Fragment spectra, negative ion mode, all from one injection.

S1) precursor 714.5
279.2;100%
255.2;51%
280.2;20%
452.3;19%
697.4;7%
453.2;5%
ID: Tentative composition C39H73NO8P-. This spectrum alone may not be enough to confirm it.

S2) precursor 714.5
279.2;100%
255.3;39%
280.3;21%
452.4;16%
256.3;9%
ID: Tentative composition C39H73NO8P-. This spectrum alone may not be enough to confirm it. Confidence 0.57.

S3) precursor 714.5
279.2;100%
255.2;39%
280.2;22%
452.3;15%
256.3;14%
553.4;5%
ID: Tentative composition C39H73NO8P-. This spectrum alone may not be enough to confirm it.

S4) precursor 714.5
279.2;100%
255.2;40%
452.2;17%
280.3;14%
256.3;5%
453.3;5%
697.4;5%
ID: Tentative composition C39H73NO8P-. This spectrum alone may not be enough to confirm it. Confidence 0.60.

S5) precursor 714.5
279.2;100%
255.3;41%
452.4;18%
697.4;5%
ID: Tentative composition C39H73NO8P-. This spectrum alone may not be enough to confirm it.

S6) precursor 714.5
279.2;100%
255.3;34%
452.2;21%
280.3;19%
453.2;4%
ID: Tentative composition C39H73NO8P-. This spectrum alone may not be enough to confirm it. Confidence 0.60.

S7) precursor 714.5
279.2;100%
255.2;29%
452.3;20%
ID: Tentative composition C39H73NO8P-. This spectrum alone may not be enough to confirm it. Confidence 0.57.

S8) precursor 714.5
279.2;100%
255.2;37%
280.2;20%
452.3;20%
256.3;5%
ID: Tentative composition C39H73NO8P-. This spectrum alone may not be enough to confirm it.

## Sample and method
Acquired on: LTQ-FT
